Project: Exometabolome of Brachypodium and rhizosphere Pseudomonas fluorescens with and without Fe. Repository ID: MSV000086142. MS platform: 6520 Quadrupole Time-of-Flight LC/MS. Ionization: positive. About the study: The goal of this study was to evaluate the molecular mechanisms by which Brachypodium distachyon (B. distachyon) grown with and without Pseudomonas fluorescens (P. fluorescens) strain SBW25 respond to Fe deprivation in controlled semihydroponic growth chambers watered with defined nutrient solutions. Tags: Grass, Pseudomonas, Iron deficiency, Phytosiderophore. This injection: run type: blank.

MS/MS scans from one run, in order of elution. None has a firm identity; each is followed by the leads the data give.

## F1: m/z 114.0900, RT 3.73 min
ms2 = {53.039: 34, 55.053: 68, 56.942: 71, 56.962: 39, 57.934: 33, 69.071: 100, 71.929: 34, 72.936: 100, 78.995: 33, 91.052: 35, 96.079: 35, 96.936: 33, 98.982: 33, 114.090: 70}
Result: Ion formula probably C6H12NO+. Much of the strong signal is not assigned to this ion.

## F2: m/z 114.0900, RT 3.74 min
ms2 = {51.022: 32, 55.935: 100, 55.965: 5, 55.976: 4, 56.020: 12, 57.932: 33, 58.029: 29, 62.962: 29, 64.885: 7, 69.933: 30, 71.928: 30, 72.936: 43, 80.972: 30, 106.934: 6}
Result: Ion formula probably C6H12NO+. A better scan would help confirm this. Much of the strong signal is not assigned to this ion.

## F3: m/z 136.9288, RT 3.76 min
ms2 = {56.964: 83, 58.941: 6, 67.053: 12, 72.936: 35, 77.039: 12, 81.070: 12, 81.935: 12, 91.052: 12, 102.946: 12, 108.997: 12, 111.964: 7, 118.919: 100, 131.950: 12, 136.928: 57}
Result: Reads as inorganic or metal-containing ion. (p = 0.80)

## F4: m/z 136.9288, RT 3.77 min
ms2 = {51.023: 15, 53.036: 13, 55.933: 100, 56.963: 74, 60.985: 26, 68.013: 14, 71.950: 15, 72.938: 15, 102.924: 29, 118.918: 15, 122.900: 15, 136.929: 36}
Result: Reads as inorganic or metal-containing ion. (p = 0.80)

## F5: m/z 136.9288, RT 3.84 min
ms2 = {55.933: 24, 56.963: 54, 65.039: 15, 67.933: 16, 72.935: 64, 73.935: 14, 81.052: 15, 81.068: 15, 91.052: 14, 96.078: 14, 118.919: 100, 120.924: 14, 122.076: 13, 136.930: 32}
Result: Reads as inorganic or metal-containing ion. (p = 0.80)

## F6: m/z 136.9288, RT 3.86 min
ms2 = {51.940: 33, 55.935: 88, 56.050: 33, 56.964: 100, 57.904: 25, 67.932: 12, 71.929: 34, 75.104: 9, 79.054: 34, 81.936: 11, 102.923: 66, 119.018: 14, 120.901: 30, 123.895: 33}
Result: Reads as inorganic or metal-containing ion. A better scan would help confirm this. (p = 0.78)

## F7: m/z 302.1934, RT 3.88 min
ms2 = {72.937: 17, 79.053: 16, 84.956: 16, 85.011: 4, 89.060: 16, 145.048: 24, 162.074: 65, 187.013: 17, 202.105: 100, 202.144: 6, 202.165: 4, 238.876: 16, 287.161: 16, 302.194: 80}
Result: Ion formula probably C15H28NO5+. A better scan would help confirm this. (p = 0.81).
Annotated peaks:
79.053 = C6H7+
89.060 = C4H9O2+
145.048 = C6H9O4+
162.074 = C6H12NO4+
202.105 = C9H16NO4+
302.194 = C15H28NO5+ precursor

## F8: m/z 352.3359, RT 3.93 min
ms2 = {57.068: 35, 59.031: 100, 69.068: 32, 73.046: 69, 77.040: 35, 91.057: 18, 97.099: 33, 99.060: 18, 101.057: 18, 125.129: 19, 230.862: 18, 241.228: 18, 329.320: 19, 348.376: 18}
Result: No formula scored well. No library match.
